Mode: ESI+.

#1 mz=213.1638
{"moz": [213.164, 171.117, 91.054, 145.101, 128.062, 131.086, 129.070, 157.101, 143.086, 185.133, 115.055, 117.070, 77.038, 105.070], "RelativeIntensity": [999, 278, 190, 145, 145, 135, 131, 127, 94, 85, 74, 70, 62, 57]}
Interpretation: Ion formula C16H21+; adduct and structure open. This scan alone may not settle the call. tR 817 s.
Assigned peaks: 213.164 = C16H21+ precursor; 185.133 = C14H17+ (loss of C2H4); 171.117 = C13H15+ (loss of C3H6); 157.101 = C12H13+ (loss of C4H8); 145.101 = C11H13+ (loss of C5H8); 143.086 = C11H11+ (loss of C5H10); 131.086 = C10H11+ (loss of C6H10); 129.070 = C10H9+ (loss of C6H12); 128.062 = C10H8+•; 117.070 = C9H9+ (loss of C7H12); 115.055 = C9H7+ (loss of C7H14); 105.070 = C8H9+ (loss of C8H12); 91.054 = C7H7+ (loss of C9H14); 77.038 = C6H5+ (loss of C10H16)

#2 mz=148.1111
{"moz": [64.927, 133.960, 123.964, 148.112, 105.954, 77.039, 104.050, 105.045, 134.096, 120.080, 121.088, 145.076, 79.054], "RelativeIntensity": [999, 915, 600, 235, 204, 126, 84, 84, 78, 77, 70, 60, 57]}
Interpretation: Low-mass fragments fit 134.096 C9H12N+, 120.080 C8H10N+, 104.050 C7H6N+, 79.054 C6H7+, 77.039 C6H5+. Formula: undetermined. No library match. tR 1578 s.

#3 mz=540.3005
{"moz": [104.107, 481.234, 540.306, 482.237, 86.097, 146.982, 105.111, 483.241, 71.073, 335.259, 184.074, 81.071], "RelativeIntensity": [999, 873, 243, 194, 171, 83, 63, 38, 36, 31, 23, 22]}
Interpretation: Low-mass fragments fit 104.107 C5H14NO+, 86.097 C5H12N+. Often a marker: 104.107 (choline); isomers are possible. Formula: undetermined. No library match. tR 1013 s.

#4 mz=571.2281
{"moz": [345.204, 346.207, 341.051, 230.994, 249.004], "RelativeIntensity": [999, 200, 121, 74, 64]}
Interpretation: Candidate ion formulas, none certain: C25H41NaO11P+ (score 0.18, explains 100%). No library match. tR 765 s.

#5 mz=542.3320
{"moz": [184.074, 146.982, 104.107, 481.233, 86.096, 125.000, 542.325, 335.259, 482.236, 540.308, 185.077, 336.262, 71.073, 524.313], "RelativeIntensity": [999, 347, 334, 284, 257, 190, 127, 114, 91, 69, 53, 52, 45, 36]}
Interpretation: Low-mass fragments fit 104.107 C5H14NO+, 86.096 C5H12N+. Often a marker: 104.107 (choline); isomers are possible. Formula: undetermined. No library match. tR 992 s.

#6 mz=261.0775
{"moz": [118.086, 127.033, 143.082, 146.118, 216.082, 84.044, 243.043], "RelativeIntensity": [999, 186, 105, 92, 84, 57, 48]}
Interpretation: Formula: undetermined. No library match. tR 79 s.

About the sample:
Species: Pseudo-nitzschia multistriata
MS platform: Bruker Daltonics maXis series
Study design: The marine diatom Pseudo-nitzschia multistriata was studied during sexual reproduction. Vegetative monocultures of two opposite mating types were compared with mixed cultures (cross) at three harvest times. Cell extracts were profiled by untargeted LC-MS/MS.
Medium: artificial sea water
Material: cell pellet endo-metabolites
Dataset: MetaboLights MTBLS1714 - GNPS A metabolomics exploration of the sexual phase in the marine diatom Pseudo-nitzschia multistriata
